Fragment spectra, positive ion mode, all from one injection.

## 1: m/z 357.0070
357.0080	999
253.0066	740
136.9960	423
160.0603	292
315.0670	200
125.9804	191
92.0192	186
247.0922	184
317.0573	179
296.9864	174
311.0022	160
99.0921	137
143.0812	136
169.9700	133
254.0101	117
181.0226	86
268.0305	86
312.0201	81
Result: Precursor loses CH2O2 to 311.0022, C2H4O2 to 296.9864. Low-mass fragments fit 99.0921 C5H11N2+. tR 91 s.

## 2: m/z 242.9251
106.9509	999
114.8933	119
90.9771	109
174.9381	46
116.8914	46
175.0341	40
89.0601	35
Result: Likely inorganic or metal-containing ion. tR 105 s.

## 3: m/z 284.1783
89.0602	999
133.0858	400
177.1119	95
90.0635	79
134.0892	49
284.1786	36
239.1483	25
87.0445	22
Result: Ion formula probably C12H27O7+. What was isolated is the M+1 isotope of that ion. tR 109 s.

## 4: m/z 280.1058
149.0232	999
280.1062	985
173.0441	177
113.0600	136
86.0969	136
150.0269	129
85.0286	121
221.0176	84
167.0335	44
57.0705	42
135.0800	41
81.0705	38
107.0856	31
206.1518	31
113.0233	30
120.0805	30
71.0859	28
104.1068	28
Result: Low-mass fragments fit 113.0600 C6H9O2+, 86.0969 C5H12N+, 85.0286 C4H5O2+. tR 111 s.

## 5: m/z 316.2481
85.0290	999	C4H5O2+
316.2472	431	precursor
289.0609	392
231.0551	277
60.0815	129	C3H10N+
257.1736	74
102.0915	67	C5H12NO+
255.1580	63
195.1378	36
92.0213	32
289.0906	29
289.0320	27
123.1168	25
121.1019	23
86.0321	21
95.0861	21
Result: Composition C17H34NO4+; not identified further. Class: Fatty Acyls. A better scan would help confirm this. tR 124 s.

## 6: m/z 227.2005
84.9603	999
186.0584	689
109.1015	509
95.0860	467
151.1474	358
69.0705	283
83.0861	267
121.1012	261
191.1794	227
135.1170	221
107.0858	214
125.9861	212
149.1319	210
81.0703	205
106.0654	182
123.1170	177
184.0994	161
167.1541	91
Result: Composition C14H27O2+; not identified further. tR 139 s.

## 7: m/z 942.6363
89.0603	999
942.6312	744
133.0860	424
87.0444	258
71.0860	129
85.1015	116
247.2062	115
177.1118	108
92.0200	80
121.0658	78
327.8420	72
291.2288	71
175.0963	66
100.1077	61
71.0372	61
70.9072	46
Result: Low-mass fragments fit 133.0860 C6H13O3+, 89.0603 C4H9O2+, 87.0444 C4H7O2+, 85.1015 C6H13+, 71.0860 C5H11+. Possible markers: 133.0860 (polyethylene glycol unit), 89.0603 (polyethylene glycol unit). tR 179 s.

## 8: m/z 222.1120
222.1120	999	precursor
178.1224	559	C11H16NO+ loss of CO2
119.0492	473	C8H7O+
58.0660	374	C3H8N+
98.9759	271
135.0442	237	C8H7O2+ loss of C4H9NO
118.9837	195
91.0546	182	C7H7+
163.0389	171	C9H7O3+ loss of C3H9N
116.9860	90
161.0305	70
163.0747	61
140.0014	46
140.0267	37
178.0716	36
112.1026	34
Result: Ion formula probably C12H16NO3+. tR 217 s.

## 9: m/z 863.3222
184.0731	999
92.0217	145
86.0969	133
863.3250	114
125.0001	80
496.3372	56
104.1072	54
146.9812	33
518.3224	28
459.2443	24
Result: Low-mass fragments fit 104.1072 C5H14NO+, 86.0969 C5H12N+. tR 221 s.

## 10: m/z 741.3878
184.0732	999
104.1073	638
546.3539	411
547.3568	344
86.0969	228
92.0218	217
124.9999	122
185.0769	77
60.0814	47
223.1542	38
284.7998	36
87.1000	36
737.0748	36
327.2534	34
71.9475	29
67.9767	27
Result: Low-mass fragments fit 104.1073 C5H14NO+, 86.0969 C5H12N+. Possible markers: 104.1073 (choline). tR 222 s.

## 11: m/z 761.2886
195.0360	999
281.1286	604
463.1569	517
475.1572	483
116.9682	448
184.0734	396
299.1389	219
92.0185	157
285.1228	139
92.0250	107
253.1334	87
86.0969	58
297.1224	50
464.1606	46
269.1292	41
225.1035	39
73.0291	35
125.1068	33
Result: Low-mass fragments fit 92.0250 C4H2N3+, 86.0969 C5H12N+. tR 308 s.

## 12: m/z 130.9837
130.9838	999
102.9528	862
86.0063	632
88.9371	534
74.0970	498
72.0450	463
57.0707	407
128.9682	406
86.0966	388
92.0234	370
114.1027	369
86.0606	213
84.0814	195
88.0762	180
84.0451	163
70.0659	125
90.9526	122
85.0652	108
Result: Precursor loses C2H4 to 102.9528, C3H6 to 88.9371. tR 387 s.

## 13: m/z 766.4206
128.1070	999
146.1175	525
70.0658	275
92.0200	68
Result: Low-mass fragments fit 128.1070 C7H14NO+, 70.0658 C4H8N+. Possible markers: 70.0658 (proline immonium). tR 420 s.

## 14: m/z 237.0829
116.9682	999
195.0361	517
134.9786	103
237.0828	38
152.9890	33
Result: Likely calcium adduct ion: CaC8H21O3S+. tR 427 s.

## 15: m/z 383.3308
383.3321	999	precursor
81.0705	277	C6H9+
92.0206	144
103.0758	67
109.1016	47	C8H13+
95.0859	40	C7H11+
282.8958	40
245.0565	39
175.1328	37
321.2817	35
120.1264	32
69.0706	31	C5H9+
120.9445	31
67.0552	30	C5H7+
Result: Composition C27H43O+; not identified further. A better scan would help confirm this. tR 443 s.
Possible structures for C27H42O [M+H]+ (probability): 3,5-cholestadien-7-one, CC(C)CCCC(C)C1CCC2C3C(=O)C=C4C=CCCC4(C)C3CCC12C: 29% | CC(C)CCCC(C)C1CCC2C3=CC=C4CC(=O)CCC4(C)C3CCC21C: 7% | CC(C)CCCC(C)C1CCC2C3=CC(=O)C45CC4CCC5(C)C3CCC21C: 7% | CC(C)CCCC(C)C1CCC2C3=CC(=O)C4CC=CCC4(C)C3CCC21C: 3% | something else: 54%

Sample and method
Instrument: Q-Exactive MS
Study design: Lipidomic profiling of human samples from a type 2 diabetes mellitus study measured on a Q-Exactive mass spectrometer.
Run type: pooled QC
Study: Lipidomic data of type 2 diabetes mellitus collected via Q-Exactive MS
